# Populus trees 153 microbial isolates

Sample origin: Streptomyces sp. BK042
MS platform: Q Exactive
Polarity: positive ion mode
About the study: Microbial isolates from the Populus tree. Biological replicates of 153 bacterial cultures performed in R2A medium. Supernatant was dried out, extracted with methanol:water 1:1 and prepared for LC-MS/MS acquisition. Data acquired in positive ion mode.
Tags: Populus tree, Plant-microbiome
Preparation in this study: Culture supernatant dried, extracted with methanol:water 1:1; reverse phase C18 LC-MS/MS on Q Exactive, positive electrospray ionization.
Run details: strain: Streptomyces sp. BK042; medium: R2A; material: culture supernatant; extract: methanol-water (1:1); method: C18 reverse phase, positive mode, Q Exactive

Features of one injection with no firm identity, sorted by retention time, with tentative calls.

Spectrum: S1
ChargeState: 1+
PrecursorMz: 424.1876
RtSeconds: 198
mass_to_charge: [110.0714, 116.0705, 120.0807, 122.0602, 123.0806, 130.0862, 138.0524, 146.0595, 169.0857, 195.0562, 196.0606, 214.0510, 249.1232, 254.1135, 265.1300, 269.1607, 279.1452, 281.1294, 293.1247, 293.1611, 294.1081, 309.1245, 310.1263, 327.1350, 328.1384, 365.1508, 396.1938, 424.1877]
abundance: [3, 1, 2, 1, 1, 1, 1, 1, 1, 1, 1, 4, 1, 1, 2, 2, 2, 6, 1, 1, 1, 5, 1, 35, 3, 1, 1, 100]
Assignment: Ion C18H31N3NaO5S+, likely [M+Na]+ of C18H31N3O5S; structure open. Class: Carboxylic acids and derivatives. This ion alone may not settle the call. Estimated probability 0.90.
Peaks:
424.1877 C18H31N3NaO5S+ precursor
327.1350 C13H24N2NaO4S+ (loss of C5H7NO)
309.1245 C13H22N2NaO3S+
281.1294 C12H22N2NaO2S+
138.0524 C5H9NNaO2+
120.0807 C8H10N+
110.0714 C5H8N3+

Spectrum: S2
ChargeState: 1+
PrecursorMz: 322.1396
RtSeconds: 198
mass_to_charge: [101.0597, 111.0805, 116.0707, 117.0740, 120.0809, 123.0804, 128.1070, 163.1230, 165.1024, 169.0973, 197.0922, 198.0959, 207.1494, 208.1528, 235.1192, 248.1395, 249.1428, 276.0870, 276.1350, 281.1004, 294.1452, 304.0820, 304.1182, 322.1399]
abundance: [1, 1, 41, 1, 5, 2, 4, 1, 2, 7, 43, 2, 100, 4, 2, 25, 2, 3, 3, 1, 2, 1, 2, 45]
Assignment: Ion C15H20N3O5+, likely [M+H]+ of C15H19N3O5; structure open. Estimated probability 0.73.
Peaks:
322.1399 C15H20N3O5+ precursor
248.1395 C13H18N3O2+ (loss of C2H2O3)
207.1494 C12H19N2O+
197.0922 C9H13N2O3+
169.0973 C8H13N2O2+
120.0809 C8H10N+
116.0707 C5H10NO2+

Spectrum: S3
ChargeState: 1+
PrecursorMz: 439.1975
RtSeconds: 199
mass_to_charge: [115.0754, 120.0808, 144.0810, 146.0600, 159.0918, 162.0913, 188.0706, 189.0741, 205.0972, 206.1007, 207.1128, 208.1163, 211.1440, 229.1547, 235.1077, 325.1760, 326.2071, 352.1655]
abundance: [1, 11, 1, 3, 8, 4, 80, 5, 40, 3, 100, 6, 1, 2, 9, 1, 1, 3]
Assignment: [M+H]+ of C23H26N4O5; probably NC(CO)C(=O)NC(Cc1ccccc1)C(=O)NC(Cc1c[nH]c2ccccc12)C(=O)O or a near isomer. Class: Polypeptides. Estimated probability 0.70.
Peaks:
235.1077 C12H15N2O3+
207.1128 C11H15N2O2+
205.0972 C11H13N2O2+
188.0706 C11H10NO2+
159.0918 C10H11N2+
120.0808 C8H10N+
Candidates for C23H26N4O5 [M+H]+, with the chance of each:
NC(CO)C(=O)NC(Cc1ccccc1)C(=O)NC(Cc1c[nH]c2ccccc12)C(=O)O 0.70
not listed 0.30

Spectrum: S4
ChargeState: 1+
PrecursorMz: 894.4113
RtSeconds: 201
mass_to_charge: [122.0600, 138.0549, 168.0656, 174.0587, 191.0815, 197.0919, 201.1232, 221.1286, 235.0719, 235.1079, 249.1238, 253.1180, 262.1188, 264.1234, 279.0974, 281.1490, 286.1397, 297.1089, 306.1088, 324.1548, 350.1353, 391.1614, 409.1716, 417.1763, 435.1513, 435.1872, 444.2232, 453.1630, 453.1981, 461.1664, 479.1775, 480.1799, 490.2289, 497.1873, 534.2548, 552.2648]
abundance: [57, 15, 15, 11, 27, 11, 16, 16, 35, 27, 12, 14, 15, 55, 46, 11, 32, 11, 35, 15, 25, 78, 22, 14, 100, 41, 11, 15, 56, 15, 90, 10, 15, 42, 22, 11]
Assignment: Ion C46H56N9O10+, likely [2M+NH4]+ of C23H26N4O5; structure open. This ion alone may not settle the call. Estimated probability 0.71.
Peaks:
324.1548 C15H22N3O5+
286.1397 C12H20N3O5+
281.1490 C14H21N2O4+
279.0974 C13H15N2O5+
264.1234 C14H18NO4+
262.1188 C13H16N3O3+
253.1180 C12H17N2O4+
249.1238 C13H17N2O3+
235.1079 C12H15N2O3+
221.1286 C12H17N2O2+
201.1232 C9H17N2O3+
197.0919 C9H13N2O3+
191.0815 C10H11N2O2+
168.0656 C8H10NO3+
138.0549 C7H8NO2+
122.0600 C7H8NO+

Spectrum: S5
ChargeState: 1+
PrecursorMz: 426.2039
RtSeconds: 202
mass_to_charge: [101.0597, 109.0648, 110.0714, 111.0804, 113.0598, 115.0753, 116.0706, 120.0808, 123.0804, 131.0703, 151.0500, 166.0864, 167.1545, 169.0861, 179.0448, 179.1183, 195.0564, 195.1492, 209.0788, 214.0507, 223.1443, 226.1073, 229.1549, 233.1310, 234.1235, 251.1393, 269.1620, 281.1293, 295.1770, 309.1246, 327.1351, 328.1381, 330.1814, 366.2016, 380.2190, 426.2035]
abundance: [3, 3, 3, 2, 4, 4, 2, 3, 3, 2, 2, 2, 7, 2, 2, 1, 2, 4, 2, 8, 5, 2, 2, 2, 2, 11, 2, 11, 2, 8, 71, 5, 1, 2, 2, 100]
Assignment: Fragments with one fitting formula: 167.1545 C10H19N2+, 113.0598 C6H9O2+. No formula scored well. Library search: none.

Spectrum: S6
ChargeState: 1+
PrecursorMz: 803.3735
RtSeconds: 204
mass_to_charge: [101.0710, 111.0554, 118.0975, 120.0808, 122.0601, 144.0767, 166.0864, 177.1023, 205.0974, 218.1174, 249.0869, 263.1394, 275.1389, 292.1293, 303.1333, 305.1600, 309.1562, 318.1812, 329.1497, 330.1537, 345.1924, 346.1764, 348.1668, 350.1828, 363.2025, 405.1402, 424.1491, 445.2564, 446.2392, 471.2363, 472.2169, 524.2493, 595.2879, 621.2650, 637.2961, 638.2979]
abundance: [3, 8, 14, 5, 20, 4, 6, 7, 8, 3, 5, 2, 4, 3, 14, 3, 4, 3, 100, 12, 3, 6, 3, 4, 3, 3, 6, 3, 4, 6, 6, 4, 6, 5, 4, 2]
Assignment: Fragments with one fitting formula: 122.0601 C7H8NO+, 120.0808 C8H10N+, 118.0975 C4H12N3O+, 111.0554 C5H7N2O+. No formula scored well. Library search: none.

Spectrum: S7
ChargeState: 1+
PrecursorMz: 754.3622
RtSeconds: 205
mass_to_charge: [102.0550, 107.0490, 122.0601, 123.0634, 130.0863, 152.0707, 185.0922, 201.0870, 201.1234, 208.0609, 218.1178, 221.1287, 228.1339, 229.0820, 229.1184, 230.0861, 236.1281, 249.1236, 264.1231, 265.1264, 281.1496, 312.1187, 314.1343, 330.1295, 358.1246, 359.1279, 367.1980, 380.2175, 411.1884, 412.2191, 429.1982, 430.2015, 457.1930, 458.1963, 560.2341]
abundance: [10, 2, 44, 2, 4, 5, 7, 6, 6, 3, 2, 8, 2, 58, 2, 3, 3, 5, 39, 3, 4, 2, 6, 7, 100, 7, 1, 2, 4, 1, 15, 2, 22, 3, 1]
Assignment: Fragments with one fitting formula: 122.0601 C7H8NO+, 102.0550 C4H8NO2+. No formula scored well. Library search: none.

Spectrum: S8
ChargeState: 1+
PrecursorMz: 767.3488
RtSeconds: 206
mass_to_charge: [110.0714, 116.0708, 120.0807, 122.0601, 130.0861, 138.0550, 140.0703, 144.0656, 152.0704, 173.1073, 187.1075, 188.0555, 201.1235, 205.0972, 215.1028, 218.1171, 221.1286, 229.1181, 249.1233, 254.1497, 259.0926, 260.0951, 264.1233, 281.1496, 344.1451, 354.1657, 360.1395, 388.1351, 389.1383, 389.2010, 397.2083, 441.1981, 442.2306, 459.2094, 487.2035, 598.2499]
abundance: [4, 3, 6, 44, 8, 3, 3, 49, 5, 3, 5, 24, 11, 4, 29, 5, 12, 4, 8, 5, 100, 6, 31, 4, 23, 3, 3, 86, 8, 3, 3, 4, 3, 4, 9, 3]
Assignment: Fragments with one fitting formula: 144.0656 C6H10NO3+, 130.0861 C6H12NO2+, 122.0601 C7H8NO+, 120.0807 C8H10N+. No formula scored well. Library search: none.
